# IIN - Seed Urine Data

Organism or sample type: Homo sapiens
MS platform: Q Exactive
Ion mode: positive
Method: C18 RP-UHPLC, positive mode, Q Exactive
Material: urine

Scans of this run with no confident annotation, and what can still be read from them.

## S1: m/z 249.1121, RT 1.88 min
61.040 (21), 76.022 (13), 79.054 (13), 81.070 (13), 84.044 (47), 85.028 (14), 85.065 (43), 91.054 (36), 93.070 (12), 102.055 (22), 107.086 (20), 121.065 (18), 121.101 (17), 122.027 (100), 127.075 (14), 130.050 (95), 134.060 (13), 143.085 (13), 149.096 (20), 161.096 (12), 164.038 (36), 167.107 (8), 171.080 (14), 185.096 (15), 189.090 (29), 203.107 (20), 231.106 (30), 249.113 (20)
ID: Tentative composition C14H17O4+. Another ion of the same compound would help confirm this.

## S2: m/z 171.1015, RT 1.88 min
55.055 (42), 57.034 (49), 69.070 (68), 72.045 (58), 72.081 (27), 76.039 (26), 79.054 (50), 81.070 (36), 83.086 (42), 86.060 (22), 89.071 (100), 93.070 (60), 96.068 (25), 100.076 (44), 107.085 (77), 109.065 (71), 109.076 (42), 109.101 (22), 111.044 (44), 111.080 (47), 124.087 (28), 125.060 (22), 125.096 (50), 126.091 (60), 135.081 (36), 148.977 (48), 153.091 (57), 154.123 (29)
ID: Fragment formulas: 109.065 C7H9O+, 107.085 C8H11+. Composition C9H15O3+; not identified further.

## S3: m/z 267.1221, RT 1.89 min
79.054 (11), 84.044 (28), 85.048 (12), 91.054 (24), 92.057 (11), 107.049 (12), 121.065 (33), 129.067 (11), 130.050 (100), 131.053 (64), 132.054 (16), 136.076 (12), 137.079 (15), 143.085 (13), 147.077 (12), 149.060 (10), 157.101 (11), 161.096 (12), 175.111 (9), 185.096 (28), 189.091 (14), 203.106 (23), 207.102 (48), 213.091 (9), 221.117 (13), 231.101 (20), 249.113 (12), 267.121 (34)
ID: Fragments: 207.102 C12H15O3+, 121.065 C8H9O+. Tentative composition C14H19O5+.

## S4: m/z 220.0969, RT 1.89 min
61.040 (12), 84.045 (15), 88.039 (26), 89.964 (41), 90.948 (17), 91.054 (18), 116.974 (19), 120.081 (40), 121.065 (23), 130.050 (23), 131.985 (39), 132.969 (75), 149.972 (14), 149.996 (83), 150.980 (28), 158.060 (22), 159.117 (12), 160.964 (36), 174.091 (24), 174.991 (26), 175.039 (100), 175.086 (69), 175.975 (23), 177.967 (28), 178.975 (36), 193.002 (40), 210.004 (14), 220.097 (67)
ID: Tentative composition C12H14NO3+. This scan alone may not settle the call. Some main peaks are unassigned, so the spectrum may be mixed.

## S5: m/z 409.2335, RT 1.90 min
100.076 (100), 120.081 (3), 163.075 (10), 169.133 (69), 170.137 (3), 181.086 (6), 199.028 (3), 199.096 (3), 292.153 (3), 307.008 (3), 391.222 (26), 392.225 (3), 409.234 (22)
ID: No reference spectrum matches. Candidate ion formulas, none certain: C21H33N2O6+ (score 0.73, explains 79%). Top candidate: [M+H]+ of C21H32N2O6. Assuming C21H33N2O6+: assigned ions: 391.222 C21H31N2O5+, 169.133 C9H17N2O+, 100.076 C5H10NO+. Losses from the precursor: H2O to 391.222.

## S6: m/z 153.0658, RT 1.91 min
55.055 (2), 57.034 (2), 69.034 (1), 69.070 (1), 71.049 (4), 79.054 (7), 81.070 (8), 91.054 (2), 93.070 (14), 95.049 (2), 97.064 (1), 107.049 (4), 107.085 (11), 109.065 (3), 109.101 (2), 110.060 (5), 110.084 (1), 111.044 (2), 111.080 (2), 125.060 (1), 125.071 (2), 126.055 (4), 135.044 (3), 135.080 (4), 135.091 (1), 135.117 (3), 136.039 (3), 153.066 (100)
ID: Peaks explained: 110.060 C6H8NO+, 81.070 C6H9+, 79.054 C6H7+. Composition C7H9N2O2+; not identified further.

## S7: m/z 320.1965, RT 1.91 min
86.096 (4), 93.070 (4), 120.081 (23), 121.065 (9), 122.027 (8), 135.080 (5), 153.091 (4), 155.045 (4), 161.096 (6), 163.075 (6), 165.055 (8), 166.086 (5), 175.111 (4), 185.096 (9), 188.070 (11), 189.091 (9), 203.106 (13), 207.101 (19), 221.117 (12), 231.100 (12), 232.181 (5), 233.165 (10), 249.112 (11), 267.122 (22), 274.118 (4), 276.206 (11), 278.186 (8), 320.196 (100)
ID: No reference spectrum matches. No formula scored well. Losses from the precursor: C2H2O to 278.186, CO2 to 276.206. Low-mass fragments fit 155.045 C6H7N2O3+, 121.065 C8H9O+, 120.081 C8H10N+.

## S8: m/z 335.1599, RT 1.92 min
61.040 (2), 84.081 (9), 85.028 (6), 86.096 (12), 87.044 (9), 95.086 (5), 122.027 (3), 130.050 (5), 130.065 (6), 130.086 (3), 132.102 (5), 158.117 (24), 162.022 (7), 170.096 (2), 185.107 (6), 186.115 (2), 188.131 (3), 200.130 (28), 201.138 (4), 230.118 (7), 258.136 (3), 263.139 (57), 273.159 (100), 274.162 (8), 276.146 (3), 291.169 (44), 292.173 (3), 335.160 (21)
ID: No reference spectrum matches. Candidate ion formulas, none certain: C17H23N2O5+ (score 0.59, explains 90%). Assuming C17H23N2O5+: main product ions: 273.159 C16H21N2O2+, 263.139 C14H19N2O3+. Losses from the precursor: CO2 to 291.169.

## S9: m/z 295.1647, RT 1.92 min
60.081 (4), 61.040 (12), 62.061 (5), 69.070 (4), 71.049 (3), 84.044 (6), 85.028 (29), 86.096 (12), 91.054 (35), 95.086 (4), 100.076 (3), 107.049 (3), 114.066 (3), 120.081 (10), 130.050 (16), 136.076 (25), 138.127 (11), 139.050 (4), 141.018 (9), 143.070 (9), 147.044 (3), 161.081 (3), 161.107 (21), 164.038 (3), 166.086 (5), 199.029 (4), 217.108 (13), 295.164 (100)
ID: Fragment formulas: 91.054 C7H7+, 85.028 C4H5O2+. Tentative composition C15H23N2O4+.

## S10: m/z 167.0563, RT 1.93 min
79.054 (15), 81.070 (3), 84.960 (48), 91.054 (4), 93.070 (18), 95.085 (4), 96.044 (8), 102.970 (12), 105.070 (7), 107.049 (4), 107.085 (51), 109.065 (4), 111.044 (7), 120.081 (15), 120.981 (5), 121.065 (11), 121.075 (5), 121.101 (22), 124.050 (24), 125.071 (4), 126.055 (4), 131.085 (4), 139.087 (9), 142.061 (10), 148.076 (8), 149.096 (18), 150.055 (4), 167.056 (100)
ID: Assigned ions: 124.050 C5H6N3O+, 96.044 C5H6NO+. C6H7N4O2+; most likely C6H6N4O2 as [M+H]+. No structure assigned. Some main peaks are unassigned, so the spectrum may be mixed.

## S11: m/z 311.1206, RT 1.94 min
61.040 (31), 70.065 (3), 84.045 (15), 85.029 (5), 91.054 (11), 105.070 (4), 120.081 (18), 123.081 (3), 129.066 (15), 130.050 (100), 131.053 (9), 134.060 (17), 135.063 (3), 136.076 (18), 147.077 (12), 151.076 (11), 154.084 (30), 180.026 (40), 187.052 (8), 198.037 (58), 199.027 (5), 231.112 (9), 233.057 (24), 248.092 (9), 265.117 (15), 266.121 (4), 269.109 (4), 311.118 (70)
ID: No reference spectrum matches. No formula scored well. Low-mass fragments fit 136.076 C8H10NO+, 130.050 C5H8NO3+, 120.081 C8H10N+.

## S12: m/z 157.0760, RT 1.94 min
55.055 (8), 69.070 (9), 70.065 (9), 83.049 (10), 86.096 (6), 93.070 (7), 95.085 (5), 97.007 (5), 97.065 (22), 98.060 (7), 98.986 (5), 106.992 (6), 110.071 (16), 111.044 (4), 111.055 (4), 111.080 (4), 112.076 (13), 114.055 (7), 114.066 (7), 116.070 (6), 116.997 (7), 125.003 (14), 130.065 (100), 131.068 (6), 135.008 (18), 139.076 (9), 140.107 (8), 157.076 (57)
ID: C10H9N2+; most likely C10H8N2 as [M+H]+. No structure assigned.

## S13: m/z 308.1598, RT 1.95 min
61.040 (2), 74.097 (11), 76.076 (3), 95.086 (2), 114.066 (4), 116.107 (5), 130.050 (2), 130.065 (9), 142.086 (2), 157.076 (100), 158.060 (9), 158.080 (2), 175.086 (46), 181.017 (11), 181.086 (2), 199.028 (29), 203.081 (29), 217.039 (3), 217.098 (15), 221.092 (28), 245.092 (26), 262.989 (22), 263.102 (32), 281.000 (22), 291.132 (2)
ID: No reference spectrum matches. Candidate ion formulas, none certain: C15H22N3O4+ (score 0.71, explains 75%). Top candidate: [M+H]+ of C15H21N3O4. Losses from the precursor: C2H7N to 263.102, C3H9NO2 to 217.098. Low-mass fragments fit 157.076 C10H9N2+, 130.065 C9H8N+, 74.097 C4H12N+.

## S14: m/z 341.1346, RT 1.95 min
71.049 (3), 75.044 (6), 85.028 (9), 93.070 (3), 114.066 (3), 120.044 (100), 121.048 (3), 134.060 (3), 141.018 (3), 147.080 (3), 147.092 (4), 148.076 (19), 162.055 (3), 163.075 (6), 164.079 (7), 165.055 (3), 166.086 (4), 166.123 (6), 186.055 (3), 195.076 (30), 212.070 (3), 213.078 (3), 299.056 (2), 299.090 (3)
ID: Tentative composition C15H21N2O7+.
Ranked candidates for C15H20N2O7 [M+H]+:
  CC1OC(Nc2ccccc2C(=O)NCC(=O)O)C(O)C(O)C1O (in silico) (15%)
  none of these (85%)

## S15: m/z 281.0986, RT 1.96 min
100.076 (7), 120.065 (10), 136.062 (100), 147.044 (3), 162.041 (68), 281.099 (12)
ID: [M+H]+ of C10H12N6O4; best candidate, uncertain: 3-hydroxy-2-(7H-purin-6-ylcarbamoylamino)butanoic acid, CC(O)C(NC(=O)Nc1ncnc2nc[nH]c12)C(=O)O.
Ranked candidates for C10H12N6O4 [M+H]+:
  3-hydroxy-2-(7H-purin-6-ylcarbamoylamino)butanoic acid, CC(O)C(NC(=O)Nc1ncnc2nc[nH]c12)C(=O)O (66%)
  none of these (34%)

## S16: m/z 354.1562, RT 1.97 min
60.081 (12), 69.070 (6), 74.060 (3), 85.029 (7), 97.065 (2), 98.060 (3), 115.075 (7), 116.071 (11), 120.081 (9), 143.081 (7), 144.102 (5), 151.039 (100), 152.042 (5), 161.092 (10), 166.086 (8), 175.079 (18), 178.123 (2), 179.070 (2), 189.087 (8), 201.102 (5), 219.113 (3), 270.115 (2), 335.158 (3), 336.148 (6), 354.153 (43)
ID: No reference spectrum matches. No formula scored well. Low-mass fragments fit 161.092 C6H13N2O3+, 116.071 C5H10NO2+, 60.081 C3H10N+.

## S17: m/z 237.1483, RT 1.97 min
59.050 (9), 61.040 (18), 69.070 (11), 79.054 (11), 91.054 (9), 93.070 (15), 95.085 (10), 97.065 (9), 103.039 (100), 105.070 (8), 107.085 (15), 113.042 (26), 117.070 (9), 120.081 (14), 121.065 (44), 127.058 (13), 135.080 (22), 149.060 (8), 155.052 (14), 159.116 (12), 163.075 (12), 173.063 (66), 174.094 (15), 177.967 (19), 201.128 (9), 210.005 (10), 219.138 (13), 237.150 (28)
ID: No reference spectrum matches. No formula scored well. Losses from the precursor: H2O to 219.138. Low-mass fragments fit 135.080 C9H11O+, 121.065 C8H9O+, 103.039 C4H7O3+.

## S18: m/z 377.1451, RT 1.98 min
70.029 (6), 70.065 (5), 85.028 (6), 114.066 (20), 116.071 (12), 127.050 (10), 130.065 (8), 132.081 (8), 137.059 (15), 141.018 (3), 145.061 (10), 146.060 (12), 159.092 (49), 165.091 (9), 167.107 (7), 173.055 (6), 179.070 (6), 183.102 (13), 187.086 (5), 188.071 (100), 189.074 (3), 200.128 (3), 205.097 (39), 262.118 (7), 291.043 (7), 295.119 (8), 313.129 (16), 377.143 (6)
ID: Fragments: 313.129 C16H17N4O3+, 205.097 C11H13N2O2+, 188.071 C11H10NO2+, 159.092 C10H11N2+, 137.059 C8H9O2+, 114.066 C4H8N3O+. [M+H]+ of C17H20N4O6; probably NC(CC(=O)O)C(=O)NCC(=O)NC(Cc1c[nH]c2ccccc12)C(=O)O or a near isomer.
Ranked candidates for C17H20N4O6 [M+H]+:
  NC(CC(=O)O)C(=O)NCC(=O)NC(Cc1c[nH]c2ccccc12)C(=O)O (74%)
  NCC(=O)NC(CC(=O)O)C(=O)NC(Cc1c[nH]c2ccccc12)C(=O)O (3%)
  none of these (23%)

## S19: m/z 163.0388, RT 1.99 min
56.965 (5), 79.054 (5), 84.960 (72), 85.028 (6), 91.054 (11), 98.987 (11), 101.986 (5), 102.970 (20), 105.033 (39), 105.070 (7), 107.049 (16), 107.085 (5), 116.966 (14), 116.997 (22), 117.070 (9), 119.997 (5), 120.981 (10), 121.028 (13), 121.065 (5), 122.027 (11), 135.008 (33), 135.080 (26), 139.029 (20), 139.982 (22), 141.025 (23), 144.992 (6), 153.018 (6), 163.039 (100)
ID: Tentative composition C9H7O3+.
